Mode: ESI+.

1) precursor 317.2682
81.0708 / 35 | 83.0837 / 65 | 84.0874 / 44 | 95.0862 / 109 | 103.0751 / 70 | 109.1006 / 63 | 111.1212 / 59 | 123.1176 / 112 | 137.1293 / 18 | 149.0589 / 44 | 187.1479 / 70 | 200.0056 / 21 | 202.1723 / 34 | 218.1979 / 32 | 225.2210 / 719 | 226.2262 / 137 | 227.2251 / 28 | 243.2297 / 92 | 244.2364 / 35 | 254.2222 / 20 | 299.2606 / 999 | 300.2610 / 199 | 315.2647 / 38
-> The ion is C18H37O4+. A better scan would help confirm this. tR 412 s.

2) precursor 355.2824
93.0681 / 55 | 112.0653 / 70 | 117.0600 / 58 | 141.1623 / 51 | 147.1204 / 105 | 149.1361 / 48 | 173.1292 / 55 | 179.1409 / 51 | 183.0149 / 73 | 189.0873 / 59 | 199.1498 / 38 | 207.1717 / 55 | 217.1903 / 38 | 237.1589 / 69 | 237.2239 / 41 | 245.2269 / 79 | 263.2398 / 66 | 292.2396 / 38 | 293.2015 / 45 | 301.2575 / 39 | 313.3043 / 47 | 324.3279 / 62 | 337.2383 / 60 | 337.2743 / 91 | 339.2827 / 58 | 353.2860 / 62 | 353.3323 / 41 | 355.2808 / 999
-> Ion formula probably C21H39O4+. tR 412 s.

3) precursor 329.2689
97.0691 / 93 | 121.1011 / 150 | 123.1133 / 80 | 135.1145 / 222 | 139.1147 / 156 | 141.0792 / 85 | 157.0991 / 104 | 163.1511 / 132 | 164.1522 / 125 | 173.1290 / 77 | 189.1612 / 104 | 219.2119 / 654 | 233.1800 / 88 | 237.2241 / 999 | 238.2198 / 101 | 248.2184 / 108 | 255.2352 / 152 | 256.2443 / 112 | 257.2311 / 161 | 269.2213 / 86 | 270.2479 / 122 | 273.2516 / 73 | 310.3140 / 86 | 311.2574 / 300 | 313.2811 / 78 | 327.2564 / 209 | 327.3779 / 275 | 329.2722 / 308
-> The ion is C19H37O4+. Much of the strong signal is not assigned to this ion. tR 413 s.

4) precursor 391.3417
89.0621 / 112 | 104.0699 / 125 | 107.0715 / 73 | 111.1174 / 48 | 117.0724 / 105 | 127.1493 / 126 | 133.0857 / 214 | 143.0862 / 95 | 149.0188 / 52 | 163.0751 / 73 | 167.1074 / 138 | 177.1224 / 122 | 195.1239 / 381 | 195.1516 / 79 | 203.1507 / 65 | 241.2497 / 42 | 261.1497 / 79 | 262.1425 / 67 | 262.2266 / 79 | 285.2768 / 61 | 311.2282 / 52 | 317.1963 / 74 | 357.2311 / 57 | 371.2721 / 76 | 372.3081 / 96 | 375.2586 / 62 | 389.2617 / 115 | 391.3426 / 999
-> Ion formula probably C22H47O5+. A better scan would help confirm this. tR 413 s.

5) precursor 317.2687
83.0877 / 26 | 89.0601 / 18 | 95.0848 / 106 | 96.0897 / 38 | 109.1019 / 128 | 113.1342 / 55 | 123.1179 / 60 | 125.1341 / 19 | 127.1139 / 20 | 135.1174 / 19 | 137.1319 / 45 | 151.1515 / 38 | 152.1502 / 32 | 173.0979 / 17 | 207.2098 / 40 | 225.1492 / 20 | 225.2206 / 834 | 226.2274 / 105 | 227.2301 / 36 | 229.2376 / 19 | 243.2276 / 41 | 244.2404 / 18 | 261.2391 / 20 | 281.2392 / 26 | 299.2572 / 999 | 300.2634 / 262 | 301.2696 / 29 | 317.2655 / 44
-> Probably MG 15:0, C18H36O4, as [M+H]+. Confidence 0.80. tR 413 s.
Annotated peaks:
m/z 95.0848 C7H11+
m/z 109.1019 C8H13+
m/z 123.1179 C9H15+
m/z 137.1319 C10H17+
m/z 225.2206 C15H29O+
m/z 299.2572 C18H35O3+

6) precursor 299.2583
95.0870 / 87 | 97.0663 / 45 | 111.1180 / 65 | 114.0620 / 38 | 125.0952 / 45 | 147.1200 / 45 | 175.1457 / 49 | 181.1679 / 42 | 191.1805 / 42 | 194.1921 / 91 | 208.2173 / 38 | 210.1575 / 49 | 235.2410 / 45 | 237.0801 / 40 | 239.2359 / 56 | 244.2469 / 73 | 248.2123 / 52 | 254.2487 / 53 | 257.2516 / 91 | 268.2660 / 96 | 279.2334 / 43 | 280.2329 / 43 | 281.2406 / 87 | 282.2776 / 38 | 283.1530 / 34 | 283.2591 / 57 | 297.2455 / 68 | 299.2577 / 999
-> Ion formula probably C18H35O3+. tR 414 s.

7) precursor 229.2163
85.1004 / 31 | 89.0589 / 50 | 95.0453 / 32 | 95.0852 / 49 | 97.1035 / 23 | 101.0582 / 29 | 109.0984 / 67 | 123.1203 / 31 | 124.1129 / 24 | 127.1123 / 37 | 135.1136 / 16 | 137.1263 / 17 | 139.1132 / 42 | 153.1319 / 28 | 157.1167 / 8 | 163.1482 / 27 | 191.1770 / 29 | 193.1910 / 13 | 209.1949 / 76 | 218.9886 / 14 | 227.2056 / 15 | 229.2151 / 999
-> The ion is C14H29O2+. tR 414 s.

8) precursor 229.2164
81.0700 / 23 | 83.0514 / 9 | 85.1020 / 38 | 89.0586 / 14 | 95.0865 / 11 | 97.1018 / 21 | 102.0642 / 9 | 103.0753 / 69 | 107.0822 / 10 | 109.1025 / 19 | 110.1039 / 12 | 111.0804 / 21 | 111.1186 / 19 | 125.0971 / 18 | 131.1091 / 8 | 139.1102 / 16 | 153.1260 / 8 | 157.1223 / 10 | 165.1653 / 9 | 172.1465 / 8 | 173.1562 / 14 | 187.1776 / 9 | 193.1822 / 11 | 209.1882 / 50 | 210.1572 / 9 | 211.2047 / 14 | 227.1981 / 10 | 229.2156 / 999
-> The ion is C14H29O2+. tR 415 s.

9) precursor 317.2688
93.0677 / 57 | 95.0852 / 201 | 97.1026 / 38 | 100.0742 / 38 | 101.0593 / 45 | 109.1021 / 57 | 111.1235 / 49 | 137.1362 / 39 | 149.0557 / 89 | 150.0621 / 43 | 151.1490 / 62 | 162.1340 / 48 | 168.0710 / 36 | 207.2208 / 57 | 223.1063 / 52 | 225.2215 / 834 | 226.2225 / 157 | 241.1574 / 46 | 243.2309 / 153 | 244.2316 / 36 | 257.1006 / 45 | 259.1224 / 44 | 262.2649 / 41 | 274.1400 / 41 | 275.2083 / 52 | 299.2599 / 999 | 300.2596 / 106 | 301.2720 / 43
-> Probably MG 15:0, C18H36O4, as [M+H]+. Confidence 0.77. tR 415 s.
Annotated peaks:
m/z 95.0852 C7H11+
m/z 101.0593 C5H9O2+
m/z 109.1021 C8H13+
m/z 151.1490 C11H19+
m/z 225.2215 C15H29O+
m/z 243.2309 C15H31O2+
m/z 299.2599 C18H35O3+

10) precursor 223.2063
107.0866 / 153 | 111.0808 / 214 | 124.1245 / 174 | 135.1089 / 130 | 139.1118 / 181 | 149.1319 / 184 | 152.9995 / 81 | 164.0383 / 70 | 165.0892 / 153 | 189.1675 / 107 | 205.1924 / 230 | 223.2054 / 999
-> Ion formula probably C15H27O+. Confidence 0.82. tR 415 s.
Annotated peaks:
m/z 107.0866 C8H11+
m/z 111.0808 C7H11O+
m/z 139.1118 C9H15O+
m/z 149.1319 C11H17+
m/z 223.2054 C15H27O+ precursor
Candidates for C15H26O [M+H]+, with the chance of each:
Valeranone, CC(C)C1CCC2(C)CCCC(=O)C2(C)C1: 0.20
1,10-Di-epcubenol, CC1=CC2C(C(C)C)CCC(C)C2(O)CC1: 0.08
Patchoulol, CC1CCC2(O)C(C)(C)C3CCC2(C)C1C3: 0.03
not listed: 0.69

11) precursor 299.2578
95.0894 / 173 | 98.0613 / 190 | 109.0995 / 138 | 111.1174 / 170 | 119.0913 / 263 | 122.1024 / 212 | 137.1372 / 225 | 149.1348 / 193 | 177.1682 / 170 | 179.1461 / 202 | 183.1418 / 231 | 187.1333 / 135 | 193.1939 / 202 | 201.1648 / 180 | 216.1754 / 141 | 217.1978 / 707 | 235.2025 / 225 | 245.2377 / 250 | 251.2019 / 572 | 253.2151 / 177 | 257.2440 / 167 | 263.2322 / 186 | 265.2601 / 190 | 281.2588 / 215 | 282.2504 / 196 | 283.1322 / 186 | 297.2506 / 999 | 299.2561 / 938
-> Ion formula probably C18H35O3+. Much of the strong signal is not assigned to this ion. tR 416 s.

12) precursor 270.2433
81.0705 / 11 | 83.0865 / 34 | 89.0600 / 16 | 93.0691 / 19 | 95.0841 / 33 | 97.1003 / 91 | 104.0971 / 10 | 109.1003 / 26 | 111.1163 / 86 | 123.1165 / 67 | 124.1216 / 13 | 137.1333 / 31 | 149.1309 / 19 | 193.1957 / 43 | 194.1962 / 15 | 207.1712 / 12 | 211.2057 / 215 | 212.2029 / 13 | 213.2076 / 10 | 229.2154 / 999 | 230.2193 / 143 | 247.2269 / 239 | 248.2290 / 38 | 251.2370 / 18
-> Ion formula probably C16H32NO2+. Confidence 0.84. tR 417 s.
Annotated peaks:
m/z 97.1003 C7H13+
m/z 111.1163 C8H15+
m/z 123.1165 C9H15+
m/z 193.1957 C14H25+
m/z 211.2057 C14H27O+
m/z 229.2154 C14H29O2+

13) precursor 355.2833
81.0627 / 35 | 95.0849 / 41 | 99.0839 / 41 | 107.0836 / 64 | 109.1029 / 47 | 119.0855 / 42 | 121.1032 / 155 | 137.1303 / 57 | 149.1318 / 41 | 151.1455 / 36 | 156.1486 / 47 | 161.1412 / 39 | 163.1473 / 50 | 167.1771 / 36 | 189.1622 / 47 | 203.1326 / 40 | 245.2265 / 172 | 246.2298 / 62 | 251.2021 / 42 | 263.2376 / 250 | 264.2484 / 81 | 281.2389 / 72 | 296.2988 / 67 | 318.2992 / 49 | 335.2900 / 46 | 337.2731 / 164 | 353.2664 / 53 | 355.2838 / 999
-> Probably MG 18:2, C21H38O4, as [M+H]+. tR 417 s.

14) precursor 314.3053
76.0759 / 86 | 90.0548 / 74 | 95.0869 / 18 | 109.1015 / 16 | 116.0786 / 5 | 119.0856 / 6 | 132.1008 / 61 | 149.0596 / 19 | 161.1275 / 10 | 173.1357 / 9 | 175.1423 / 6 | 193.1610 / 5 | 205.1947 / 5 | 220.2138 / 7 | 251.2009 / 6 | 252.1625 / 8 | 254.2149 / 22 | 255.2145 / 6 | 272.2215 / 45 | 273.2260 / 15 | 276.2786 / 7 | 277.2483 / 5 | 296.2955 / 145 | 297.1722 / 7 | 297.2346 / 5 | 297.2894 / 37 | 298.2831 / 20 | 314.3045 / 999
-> Likely formula C19H39NO2 ([M+H]+, ion C19H40NO2+). A better scan would help confirm this. Confidence 0.81. tR 419 s.
Annotated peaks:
m/z 76.0759 C3H10NO+
m/z 90.0548 C3H8NO2+
m/z 109.1015 C8H13+
m/z 119.0856 C9H11+
m/z 132.1008 C6H14NO2+
m/z 296.2955 C19H38NO+
m/z 314.3045 C19H40NO2+ precursor

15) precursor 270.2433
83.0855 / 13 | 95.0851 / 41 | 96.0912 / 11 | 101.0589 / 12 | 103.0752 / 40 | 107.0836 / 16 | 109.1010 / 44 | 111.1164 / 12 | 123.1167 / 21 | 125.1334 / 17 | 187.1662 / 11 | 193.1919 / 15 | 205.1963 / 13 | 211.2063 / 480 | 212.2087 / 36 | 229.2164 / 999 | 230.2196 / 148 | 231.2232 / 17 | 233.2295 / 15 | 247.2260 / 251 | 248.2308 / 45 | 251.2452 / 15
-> Ion formula probably C16H32NO2+. Confidence 0.84. tR 420 s.
Annotated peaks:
m/z 95.0851 C7H11+
m/z 103.0752 C5H11O2+
m/z 109.1010 C8H13+
m/z 211.2063 C14H27O+
m/z 229.2164 C14H29O2+

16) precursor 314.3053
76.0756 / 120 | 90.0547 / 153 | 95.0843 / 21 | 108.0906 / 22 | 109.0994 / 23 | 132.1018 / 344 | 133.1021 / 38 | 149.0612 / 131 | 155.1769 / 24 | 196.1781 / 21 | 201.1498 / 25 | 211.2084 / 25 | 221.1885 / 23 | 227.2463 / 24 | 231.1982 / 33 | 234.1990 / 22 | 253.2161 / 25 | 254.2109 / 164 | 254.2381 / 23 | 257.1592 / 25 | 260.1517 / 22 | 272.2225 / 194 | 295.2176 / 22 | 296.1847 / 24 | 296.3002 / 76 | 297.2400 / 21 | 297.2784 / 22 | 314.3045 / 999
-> Likely formula C19H39NO2 ([M+H]+, ion C19H40NO2+). Confidence 0.87. tR 421 s.
Annotated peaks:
m/z 76.0756 C3H10NO+
m/z 90.0547 C3H8NO2+
m/z 95.0843 C7H11+
m/z 132.1018 C6H14NO2+
m/z 133.1021 C10H13+
m/z 297.2784 C19H37O2+
m/z 314.3045 C19H40NO2+ precursor

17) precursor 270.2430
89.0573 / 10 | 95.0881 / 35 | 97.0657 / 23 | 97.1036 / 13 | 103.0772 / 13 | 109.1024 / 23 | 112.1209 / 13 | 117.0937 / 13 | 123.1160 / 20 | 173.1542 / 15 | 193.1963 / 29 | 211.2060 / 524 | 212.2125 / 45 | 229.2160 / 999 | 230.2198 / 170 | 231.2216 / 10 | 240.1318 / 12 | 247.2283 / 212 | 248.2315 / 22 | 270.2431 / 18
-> Ion formula probably C16H32NO2+. Confidence 0.84. tR 422 s.
Annotated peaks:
m/z 211.2060 C14H27O+
m/z 229.2160 C14H29O2+
m/z 270.2431 C16H32NO2+ precursor

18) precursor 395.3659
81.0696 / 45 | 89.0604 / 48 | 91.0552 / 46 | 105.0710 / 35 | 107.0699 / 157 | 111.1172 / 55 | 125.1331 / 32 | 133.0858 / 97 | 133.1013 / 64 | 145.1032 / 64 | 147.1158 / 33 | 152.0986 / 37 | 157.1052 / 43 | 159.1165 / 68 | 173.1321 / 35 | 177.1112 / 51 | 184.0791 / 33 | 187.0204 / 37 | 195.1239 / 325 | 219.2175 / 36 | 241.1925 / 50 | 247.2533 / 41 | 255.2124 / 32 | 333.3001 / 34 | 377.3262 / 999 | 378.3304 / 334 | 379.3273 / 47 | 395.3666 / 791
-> Ion formula probably C29H47+. A better scan would help confirm this. Much of the strong signal is not assigned to this ion. tR 424 s.

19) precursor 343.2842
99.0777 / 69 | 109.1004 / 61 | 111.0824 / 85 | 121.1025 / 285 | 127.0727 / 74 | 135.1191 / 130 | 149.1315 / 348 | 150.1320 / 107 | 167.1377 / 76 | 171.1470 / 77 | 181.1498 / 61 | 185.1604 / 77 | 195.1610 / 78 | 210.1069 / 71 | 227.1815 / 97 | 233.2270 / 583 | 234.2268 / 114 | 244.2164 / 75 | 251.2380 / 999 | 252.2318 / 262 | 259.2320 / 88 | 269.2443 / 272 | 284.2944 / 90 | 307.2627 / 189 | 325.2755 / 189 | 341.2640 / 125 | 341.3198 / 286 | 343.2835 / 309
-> Probably MG 17:1, C20H38O4, as [M+H]+. Confidence 0.75. tR 428 s.
Annotated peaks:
m/z 109.1004 C8H13+
m/z 149.1315 C11H17+
m/z 233.2270 C17H29+
m/z 251.2380 C17H31O+
m/z 307.2627 C20H35O2+
m/z 325.2755 C20H37O3+
m/z 343.2835 C20H39O4+ precursor

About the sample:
Organism: Homo sapiens
Instrument: maXis
Preparation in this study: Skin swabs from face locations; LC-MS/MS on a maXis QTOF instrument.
This injection: treatment: Colgate facial cleanser; material: facial skin swab; time: day 1, 8 hours after first use
Dataset: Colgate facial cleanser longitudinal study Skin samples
Keywords: Facial cleanser, skin, temporal
